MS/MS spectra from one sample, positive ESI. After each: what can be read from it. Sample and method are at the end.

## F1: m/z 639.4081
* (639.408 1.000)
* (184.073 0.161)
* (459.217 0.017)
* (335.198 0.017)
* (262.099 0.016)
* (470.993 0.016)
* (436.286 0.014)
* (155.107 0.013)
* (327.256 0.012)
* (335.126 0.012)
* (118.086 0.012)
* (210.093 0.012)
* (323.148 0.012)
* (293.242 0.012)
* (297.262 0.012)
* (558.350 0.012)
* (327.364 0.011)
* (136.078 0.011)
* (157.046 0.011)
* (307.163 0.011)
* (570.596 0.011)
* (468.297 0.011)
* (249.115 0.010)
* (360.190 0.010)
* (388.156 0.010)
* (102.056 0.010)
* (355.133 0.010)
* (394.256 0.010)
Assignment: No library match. No formula scored well. Observed at 430 s.

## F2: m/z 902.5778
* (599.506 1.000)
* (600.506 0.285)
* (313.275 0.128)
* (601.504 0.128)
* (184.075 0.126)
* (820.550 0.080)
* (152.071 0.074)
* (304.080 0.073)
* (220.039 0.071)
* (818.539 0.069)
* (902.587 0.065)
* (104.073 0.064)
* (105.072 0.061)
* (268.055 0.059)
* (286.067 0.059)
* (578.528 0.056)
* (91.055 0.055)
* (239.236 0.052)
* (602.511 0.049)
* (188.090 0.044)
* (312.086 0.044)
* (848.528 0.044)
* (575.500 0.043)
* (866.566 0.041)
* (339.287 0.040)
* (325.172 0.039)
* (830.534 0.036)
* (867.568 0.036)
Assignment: [M+H]+ of C47H84NO13P; a weak lead is CCCCCC=CCC=CCC=CCC=CCCCC(=O)OC(COC(=O)CCCCCCCCCCCCCCC)COP(=O)(O)OCCNCC1(O)OCC(O)C(O)C1O or something close to it. Observed at 553 s.
Peak assignments: m/z 91.055 C7H7+; m/z 152.071 C8H10NO2+; m/z 184.075 C12H10NO+; m/z 239.236 C16H31O+; m/z 304.080 C8H19NO9P+; m/z 313.275 C19H37O3+; m/z 599.506 C39H67O4+; m/z 601.504 C35H69O7+; m/z 820.550 C46H79NO9P+ loss of CH6O4; m/z 848.528 C43H79NO13P+ loss of C4H6; m/z 902.587 C47H85NO13P+ (precursor)
Structure candidates for C47H84NO13P [M+H]+, most likely first: CCCCCC=CCC=CCC=CCC=CCCCC(=O)OC(COC(=O)CCCCCCCCCCCCCCC)COP(=O)(O)OCCNCC1(O)OCC(O)C(O)C1O, p=0.53; other, p=0.47

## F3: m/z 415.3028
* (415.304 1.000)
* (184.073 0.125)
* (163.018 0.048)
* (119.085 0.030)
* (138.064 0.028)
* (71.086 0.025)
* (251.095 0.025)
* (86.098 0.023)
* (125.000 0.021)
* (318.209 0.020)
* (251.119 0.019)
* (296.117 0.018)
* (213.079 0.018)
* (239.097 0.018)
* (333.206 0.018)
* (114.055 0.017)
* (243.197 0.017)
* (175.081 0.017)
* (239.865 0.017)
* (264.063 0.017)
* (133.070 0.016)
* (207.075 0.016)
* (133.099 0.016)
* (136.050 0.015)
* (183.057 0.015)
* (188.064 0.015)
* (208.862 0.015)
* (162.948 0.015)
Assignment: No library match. No formula scored well. Observed at 427 s.

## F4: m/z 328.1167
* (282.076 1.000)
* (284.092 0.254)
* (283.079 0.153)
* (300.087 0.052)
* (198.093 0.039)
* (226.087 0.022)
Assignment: Ion C18H18NO5+, likely [M+H]+ of C18H17NO5; structure open. Observed at 270 s.
Peak assignments: m/z 282.076 C16H12NO4+ loss of C2H6O; m/z 284.092 C16H14NO4+ loss of C2H4O; m/z 300.087 C16H14NO5+ loss of C2H4

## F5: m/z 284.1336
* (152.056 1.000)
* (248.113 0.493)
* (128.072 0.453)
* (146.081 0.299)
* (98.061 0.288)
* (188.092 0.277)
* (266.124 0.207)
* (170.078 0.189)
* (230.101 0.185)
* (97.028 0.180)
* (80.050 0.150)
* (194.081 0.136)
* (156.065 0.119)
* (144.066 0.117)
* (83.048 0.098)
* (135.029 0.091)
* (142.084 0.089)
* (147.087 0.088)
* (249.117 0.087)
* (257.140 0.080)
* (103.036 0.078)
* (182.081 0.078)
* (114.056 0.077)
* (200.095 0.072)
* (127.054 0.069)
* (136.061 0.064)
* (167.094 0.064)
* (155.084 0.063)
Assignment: Ion formula probably C10H22NO8+. Observed at 34 s.
Peak assignments: m/z 80.050 C5H6N+; m/z 97.028 C5H5O2+; m/z 114.056 C5H8NO2+; m/z 128.072 C6H10NO2+; m/z 135.029 C4H7O5+; m/z 136.061 C4H10NO4+; m/z 144.066 C6H10NO3+; m/z 146.081 C6H12NO3+; m/z 152.056 C4H10NO5+; m/z 182.081 C9H12NO3+; m/z 188.092 C8H14NO4+ loss of C2H8O4; m/z 194.081 C10H12NO3+ loss of H10O5; m/z 248.113 C10H18NO6+ loss of 2 H2O; m/z 266.124 C10H20NO7+ loss of H2O

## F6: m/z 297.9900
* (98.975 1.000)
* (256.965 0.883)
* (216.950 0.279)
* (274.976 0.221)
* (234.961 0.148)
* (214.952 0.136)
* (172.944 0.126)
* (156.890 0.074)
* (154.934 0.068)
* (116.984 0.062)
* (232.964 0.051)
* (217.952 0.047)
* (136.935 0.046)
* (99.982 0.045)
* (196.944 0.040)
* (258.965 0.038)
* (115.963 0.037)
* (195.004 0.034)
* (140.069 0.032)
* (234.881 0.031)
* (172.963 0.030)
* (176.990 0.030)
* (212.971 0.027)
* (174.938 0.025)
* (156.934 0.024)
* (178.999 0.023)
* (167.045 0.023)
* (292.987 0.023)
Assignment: Reads as inorganic or metal-containing ion. Observed at 809 s.

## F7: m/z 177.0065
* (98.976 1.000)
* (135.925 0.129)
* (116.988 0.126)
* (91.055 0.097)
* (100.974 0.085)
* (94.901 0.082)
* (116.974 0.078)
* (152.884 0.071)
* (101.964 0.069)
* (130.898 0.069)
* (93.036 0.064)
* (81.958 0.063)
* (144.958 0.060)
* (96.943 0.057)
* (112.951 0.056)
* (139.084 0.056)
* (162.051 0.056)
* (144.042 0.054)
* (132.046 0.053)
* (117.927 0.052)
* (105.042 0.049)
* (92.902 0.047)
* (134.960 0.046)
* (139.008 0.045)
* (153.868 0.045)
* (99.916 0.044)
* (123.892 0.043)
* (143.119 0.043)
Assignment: Reads as inorganic or metal-containing ion. Observed at 810 s.

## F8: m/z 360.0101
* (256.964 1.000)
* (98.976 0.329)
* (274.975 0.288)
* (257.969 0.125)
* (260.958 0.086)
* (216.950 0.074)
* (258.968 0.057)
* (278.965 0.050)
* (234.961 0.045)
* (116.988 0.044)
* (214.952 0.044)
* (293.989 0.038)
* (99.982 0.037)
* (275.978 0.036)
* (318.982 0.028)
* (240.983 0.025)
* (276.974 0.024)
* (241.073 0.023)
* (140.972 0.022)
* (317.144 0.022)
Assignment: Reads as inorganic or metal-containing ion. Observed at 808 s.

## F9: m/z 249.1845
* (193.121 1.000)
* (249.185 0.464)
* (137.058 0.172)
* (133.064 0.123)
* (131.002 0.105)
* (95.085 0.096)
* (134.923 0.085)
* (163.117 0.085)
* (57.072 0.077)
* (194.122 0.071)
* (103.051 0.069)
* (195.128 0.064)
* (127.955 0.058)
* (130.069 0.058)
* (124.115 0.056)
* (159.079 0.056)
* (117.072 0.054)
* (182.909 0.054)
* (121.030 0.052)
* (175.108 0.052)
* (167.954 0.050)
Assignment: Ion formula probably C16H25O2+. This scan alone may not settle the call. Observed at 400 s.

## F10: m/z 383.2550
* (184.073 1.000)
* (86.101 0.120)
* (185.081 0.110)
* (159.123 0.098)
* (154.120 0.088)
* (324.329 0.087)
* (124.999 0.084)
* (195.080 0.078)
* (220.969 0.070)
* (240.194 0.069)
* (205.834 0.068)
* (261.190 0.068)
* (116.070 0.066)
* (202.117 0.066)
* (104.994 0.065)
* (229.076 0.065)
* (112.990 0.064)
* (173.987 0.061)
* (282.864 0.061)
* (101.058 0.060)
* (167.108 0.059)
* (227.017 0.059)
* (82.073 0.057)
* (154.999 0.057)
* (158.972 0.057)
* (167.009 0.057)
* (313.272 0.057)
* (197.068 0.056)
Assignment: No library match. No formula scored well. Observed at 435 s.

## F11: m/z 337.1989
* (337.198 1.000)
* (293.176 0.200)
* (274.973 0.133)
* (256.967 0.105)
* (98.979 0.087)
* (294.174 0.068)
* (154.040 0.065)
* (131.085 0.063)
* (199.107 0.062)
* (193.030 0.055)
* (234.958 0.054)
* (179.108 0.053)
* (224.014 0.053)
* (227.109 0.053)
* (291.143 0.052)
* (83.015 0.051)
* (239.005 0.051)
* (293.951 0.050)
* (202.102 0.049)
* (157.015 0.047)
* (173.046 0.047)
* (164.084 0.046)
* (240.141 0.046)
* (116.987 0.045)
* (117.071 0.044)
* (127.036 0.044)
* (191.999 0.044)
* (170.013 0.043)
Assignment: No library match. No formula scored well. Observed at 254 s.

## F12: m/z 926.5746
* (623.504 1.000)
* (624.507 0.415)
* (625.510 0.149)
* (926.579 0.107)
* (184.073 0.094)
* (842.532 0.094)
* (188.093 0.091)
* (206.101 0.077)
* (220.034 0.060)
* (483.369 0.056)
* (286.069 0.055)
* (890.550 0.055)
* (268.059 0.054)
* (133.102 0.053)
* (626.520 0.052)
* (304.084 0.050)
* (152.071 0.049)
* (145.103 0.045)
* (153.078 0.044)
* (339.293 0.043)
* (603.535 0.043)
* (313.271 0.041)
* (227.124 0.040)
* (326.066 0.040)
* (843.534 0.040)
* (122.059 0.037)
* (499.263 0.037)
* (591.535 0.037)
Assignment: [M+H]+ of C49H84NO13P; a weak lead is CCC=CCC=CCC=CCC=CCC=CCC=CCCC(=O)OC(COC(=O)CCCCCCCCCCCCCCC)COP(=O)(O)OCCNCC1(O)OCC(O)C(O)C1O or something close to it. Observed at 544 s.
Peak assignments: m/z 133.102 C10H13+; m/z 152.071 C8H10NO2+; m/z 184.073 C5H15NO4P+; m/z 188.093 C8H14NO4+; m/z 268.059 C8H15NO7P+; m/z 286.069 C8H17NO8P+; m/z 304.084 C15H14NO6+; m/z 483.369 C28H51O6+; m/z 603.535 C39H71O4+; m/z 926.579 C49H85NO13P+ (precursor)
Structure candidates for C49H84NO13P [M+H]+, most likely first: CCC=CCC=CCC=CCC=CCC=CCC=CCCC(=O)OC(COC(=O)CCCCCCCCCCCCCCC)COP(=O)(O)OCCNCC1(O)OCC(O)C(O)C1O, p=0.54; other, p=0.46

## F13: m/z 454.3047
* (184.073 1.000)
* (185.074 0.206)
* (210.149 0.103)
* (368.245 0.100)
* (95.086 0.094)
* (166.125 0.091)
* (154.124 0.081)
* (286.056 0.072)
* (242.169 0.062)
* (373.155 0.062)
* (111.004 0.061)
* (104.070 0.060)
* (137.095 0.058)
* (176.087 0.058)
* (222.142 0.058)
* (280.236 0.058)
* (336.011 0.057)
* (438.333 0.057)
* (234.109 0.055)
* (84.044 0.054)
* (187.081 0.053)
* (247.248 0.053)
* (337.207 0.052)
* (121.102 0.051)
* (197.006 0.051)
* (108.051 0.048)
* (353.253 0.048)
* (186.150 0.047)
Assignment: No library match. No formula scored well. Observed at 470 s.

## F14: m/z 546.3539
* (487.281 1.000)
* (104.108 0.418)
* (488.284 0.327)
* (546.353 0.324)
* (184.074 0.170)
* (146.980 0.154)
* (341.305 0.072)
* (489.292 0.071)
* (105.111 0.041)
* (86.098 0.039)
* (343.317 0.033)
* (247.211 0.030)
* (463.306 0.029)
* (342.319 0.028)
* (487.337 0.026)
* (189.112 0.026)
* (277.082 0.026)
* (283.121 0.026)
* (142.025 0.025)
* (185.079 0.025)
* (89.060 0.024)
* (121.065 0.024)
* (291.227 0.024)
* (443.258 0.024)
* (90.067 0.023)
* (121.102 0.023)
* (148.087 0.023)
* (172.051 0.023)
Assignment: A weak lead: LPC 18:0, C26H54NO7P, [M+Na]+. Observed at 437 s.
Peak assignments: m/z 104.108 C5H14NO+; m/z 341.305 C21H41O3+; m/z 487.281 C23H45NaO7P+ loss of C3H9N; m/z 546.353 C26H54NNaO7P+ (precursor)

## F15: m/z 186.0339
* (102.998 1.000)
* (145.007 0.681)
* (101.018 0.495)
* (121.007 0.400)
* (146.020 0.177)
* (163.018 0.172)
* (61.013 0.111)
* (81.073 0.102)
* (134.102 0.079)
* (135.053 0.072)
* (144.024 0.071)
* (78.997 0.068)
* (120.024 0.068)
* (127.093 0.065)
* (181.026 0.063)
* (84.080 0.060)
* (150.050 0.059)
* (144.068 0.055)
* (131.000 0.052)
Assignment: Ion formula probably C14H4N+. May be an in-source fragment. Much of the strong signal is not assigned to this ion. Observed at 138 s.

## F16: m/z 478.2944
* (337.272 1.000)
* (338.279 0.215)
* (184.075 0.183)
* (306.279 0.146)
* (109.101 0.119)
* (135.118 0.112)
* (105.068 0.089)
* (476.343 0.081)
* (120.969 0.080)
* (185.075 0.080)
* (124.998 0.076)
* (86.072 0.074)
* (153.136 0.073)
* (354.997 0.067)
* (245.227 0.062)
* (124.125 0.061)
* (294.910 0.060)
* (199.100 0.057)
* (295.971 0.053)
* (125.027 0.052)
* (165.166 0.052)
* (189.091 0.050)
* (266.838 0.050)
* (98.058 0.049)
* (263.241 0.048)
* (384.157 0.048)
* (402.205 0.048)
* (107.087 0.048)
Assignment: Ion formula probably C23H45NO7P+. Observed at 369 s.

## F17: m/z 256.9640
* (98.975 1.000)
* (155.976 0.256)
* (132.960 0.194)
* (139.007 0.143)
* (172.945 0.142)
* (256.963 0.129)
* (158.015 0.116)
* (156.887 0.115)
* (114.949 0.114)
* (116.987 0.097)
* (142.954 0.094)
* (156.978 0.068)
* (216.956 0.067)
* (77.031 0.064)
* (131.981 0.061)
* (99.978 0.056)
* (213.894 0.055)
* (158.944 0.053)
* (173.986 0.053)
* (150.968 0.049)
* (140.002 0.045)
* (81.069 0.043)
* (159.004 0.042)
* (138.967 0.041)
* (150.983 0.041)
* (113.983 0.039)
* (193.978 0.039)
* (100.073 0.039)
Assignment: Reads as inorganic or metal-containing ion. Observed at 807 s.

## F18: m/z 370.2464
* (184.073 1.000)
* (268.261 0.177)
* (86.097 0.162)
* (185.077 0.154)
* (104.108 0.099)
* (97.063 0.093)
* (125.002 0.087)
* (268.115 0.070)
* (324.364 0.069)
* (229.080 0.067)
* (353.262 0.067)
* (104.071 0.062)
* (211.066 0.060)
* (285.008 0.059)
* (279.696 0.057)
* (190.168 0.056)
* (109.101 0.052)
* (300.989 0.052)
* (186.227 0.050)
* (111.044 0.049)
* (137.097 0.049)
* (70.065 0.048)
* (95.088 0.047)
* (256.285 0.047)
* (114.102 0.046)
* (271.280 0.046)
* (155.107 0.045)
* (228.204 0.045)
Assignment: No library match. No formula scored well. Observed at 357 s.

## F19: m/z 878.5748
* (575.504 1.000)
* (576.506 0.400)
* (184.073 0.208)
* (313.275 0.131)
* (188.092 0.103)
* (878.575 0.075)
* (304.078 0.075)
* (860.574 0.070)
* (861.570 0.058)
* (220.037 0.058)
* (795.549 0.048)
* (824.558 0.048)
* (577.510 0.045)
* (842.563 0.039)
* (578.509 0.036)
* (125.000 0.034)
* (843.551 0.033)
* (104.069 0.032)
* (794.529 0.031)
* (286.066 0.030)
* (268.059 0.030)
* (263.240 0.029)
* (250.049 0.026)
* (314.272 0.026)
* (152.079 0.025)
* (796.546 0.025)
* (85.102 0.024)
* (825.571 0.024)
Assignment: [M+H]+ of C45H84NO13P; a weak lead is CCCCCC=CCC=CCCCCCCCC(=O)OC(COC(=O)CCCCCCCCCCCCCCC)COP(=O)(O)OCCNCC1(O)OCC(O)C(O)C1O or something close to it. Class: Glycerophospholipids. Observed at 776 s.
Peak assignments: m/z 184.073 C5H15NO4P+; m/z 188.092 C8H14NO4+; m/z 220.037 C7H11NO5P+; m/z 313.275 C19H37O3+; m/z 575.504 C37H67O4+; m/z 878.575 C45H85NO13P+ (precursor)
Structure candidates for C45H84NO13P [M+H]+, most likely first: CCCCCC=CCC=CCCCCCCCC(=O)OC(COC(=O)CCCCCCCCCCCCCCC)COP(=O)(O)OCCNCC1(O)OCC(O)C(O)C1O, p=0.56; other, p=0.44

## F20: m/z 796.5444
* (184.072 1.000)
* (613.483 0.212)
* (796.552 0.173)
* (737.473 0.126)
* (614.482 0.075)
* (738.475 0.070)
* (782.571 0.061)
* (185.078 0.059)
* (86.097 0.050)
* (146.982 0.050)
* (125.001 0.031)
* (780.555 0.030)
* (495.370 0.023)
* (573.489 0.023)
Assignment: Ion formula probably C42H80NNaO9P+. Observed at 456 s.
Peak assignments: m/z 86.097 C5H12N+; m/z 146.982 C2H5NaO4P+; m/z 184.072 C9H12O4+•; m/z 737.473 C39H71NaO9P+ loss of C3H9N; m/z 796.552 C42H80NNaO9P+ (precursor)

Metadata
Acquired on: impact
Study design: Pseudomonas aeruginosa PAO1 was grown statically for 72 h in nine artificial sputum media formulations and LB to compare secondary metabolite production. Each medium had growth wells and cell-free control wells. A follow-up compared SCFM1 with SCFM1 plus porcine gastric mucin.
Run details: time: 72 h; medium: Soothill artificial sputum medium; setting: static 24-well plate, 37 C; run type: medium control
Study: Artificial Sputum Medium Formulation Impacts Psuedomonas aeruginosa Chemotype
Tags: artificial sputum medium, ASM, Biofilm
